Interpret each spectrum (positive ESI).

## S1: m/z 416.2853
70.065 [0.21]
72.081 [0.27]
86.096 [0.58]
89.060 [1.00] [C4H9O2+]
110.071 [0.34]
129.102 [0.20]
133.086 [0.88] [C6H13O3+]
143.118 [0.07]
177.112 [0.39] [C8H17O4+]
178.133 [0.06]
189.123 [0.06]
223.155 [0.08] [C10H23O5+ loss of C8H19NO4]
251.150 [0.10]
371.229 [0.32] [C16H35O9+ loss of C2H7N]
416.289 [0.08] [precursor]
What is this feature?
Ion formula probably C18H42NO9+. This scan alone may not settle the call. (p = 0.82). RT = 148 s

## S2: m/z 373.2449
83.061 [0.18] [C4H7N2+]
84.045 [0.17] [C4H6NO+]
86.097 [1.00] [C5H12N+]
101.071 [0.05] [C4H9N2O+]
129.066 [0.31] [C5H9N2O2+]
132.102 [0.74] [C6H14NO2+]
169.134 [0.04] [C9H17N2O+]
171.113 [0.08] [C8H15N2O2+]
196.145 [0.63] [C10H18N3O+ loss of C7H15NO4]
197.129 [0.48] [C10H17N2O2+ loss of C7H16N2O3]
214.155 [0.33] [C10H20N3O2+ loss of C7H13NO3]
224.139 [0.19] [C11H18N3O2+ loss of C6H15NO3]
242.150 [0.05] [C11H20N3O3+ loss of C6H13NO2]
355.235 [0.23] [C17H31N4O4+ loss of H2O]
Which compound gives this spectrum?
Tentatively Gln-Leu-Ile, CCC(C)C(NC(=O)C(CC(C)C)NC(=O)C(N)CCC(N)=O)C(=O)O or a related isomer (C17H32N4O5, [M+H]+). (p = 0.52). RT = 151 s.
Possible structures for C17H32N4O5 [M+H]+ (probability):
- 8% Gln-Ile-Leu, CCC(C)C(NC(=O)C(N)CCC(N)=O)C(=O)NC(CC(C)C)C(=O)O
- 5% Gln-Leu-Ile, CCC(C)C(NC(=O)C(CC(C)C)NC(=O)C(N)CCC(N)=O)C(=O)O
- 5% Gln-Leu-Leu, CC(C)CC(NC(=O)C(CC(C)C)NC(=O)C(N)CCC(N)=O)C(=O)O
- 82% none of these

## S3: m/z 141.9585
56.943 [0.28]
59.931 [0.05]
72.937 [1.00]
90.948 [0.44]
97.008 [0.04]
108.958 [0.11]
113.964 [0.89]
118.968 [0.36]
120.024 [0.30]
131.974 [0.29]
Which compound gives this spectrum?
Reads as inorganic or metal-containing ion. (p = 0.80). RT = 147 s

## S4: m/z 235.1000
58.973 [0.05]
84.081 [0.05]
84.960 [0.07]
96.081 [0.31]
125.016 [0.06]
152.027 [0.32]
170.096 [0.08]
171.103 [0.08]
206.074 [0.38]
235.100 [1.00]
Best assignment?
Small ions: 170.096 C12H12N+, 96.081 C6H10N+. Ranked ion formulas (unconfirmed): C13H16ClN2+ (76% of fragment height). RT = 150 s

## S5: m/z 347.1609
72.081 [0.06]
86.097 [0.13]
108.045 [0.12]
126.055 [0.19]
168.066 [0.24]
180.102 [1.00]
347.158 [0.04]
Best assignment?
Small ions: 168.066 C8H10NO3+, 126.055 C6H8NO2+, 108.045 C6H6NO+, 86.097 C5H12N+, 72.081 C4H10N+. Ranked ion formulas (unconfirmed): C18H23N2O5+ (79% of fragment height). RT = 151 s

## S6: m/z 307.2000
70.066 [0.06] [C4H8N+]
86.097 [0.04] [C5H12N+]
122.097 [0.36] [C8H12N+ loss of C9H15NO3]
126.091 [0.04] [C7H12NO+ loss of C10H15NO2]
128.975 [0.05]
138.092 [0.05] [C8H12NO+ loss of C9H15NO2]
164.107 [0.05] [C10H14NO+ loss of C7H13NO2]
182.118 [1.00] [C10H16NO2+ loss of C7H11NO]
247.181 [0.15] [C15H23N2O+ loss of C2H4O2]
289.154 [0.06]
307.202 [0.07] [precursor]
Which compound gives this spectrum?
Ion formula probably C17H27N2O3+. (p = 0.51). RT = 149 s

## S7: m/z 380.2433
58.066 [0.16] [C3H8N+]
70.066 [0.05] [C4H8N+]
72.081 [0.40] [C4H10N+]
84.081 [0.04] [C5H10N+]
86.097 [0.25] [C5H12N+]
91.054 [0.85] [C7H7+]
120.081 [0.18] [C8H10N+]
148.077 [0.05] [C9H10NO+]
166.087 [0.06] [C9H12NO2+]
172.133 [0.05] [C9H18NO2+]
186.124 [0.05]
187.109 [0.05]
234.186 [0.07] [C15H24NO+ loss of C6H10O4]
264.196 [0.17] [C16H26NO2+ loss of C5H8O3]
288.181 [0.09] [C14H26NO5+ loss of C7H8]
380.245 [1.00] [precursor]
Annotation?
Ion formula probably C21H34NO5+. This scan alone may not settle the call. (p = 0.73). RT = 149 s

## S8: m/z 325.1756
70.066 [0.11] [C4H8N+]
72.081 [0.11] [C4H10N+]
84.081 [0.14] [C5H10N+]
86.097 [0.42] [C5H12N+]
112.076 [0.08] [C6H10NO+]
120.081 [0.11] [C8H10N+]
130.086 [0.17] [C6H12NO2+ loss of C10H13NO3]
132.084 [0.07]
147.136 [0.07]
163.087 [0.12] [C9H11N2O+ loss of C7H14O4]
181.097 [1.00] [C9H13N2O2+ loss of C7H12O3]
182.100 [0.13]
325.172 [0.08] [precursor]
Annotation?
Ion formula probably C16H25N2O5+. This scan alone may not settle the call. (p = 0.78). RT = 147 s

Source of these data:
Source: Rattus norvegicus
Acquired on: Q Exactive
Preparation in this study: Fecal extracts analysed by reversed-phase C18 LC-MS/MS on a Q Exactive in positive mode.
Sample: material: feces; setting: normal light-dark cycle; treatment: control diet
Title: ONR Primary - Rat - fecal
Tags: ONR, Stool, metabolomics, sleep, GNPS
